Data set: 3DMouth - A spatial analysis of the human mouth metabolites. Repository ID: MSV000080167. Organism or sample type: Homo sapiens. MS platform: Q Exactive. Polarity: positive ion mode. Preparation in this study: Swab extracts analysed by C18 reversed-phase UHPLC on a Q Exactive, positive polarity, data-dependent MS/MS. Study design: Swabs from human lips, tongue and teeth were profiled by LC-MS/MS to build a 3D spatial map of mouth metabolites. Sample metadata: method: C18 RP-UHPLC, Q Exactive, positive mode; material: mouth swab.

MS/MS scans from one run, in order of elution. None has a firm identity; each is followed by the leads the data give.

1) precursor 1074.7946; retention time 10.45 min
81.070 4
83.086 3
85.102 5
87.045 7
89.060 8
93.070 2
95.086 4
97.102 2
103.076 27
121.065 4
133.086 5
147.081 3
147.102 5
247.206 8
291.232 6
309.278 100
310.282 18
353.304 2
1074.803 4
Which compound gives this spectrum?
By mass alone: 103.076 C5H11O2+, 89.060 C4H9O2+, 87.045 C4H7O2+. No confident formula. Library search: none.

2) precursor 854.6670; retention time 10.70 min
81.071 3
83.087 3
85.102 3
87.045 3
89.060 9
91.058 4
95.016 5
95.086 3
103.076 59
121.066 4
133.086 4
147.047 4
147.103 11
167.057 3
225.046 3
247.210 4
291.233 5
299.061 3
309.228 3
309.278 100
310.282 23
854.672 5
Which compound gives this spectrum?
By mass alone: 103.076 C5H11O2+, 89.060 C4H9O2+. No confident formula. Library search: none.

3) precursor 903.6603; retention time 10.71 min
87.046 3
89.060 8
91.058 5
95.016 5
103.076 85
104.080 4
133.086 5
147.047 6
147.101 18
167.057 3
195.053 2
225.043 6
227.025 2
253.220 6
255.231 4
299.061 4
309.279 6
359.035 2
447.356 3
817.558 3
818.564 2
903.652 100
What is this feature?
By mass alone: 103.076 C5H11O2+, 89.060 C4H9O2+. No confident formula. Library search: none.

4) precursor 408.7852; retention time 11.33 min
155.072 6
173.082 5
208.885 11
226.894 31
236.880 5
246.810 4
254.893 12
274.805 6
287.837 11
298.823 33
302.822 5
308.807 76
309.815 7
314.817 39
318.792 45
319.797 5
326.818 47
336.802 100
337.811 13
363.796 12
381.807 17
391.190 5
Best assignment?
Reads as inorganic or metal-containing ion.
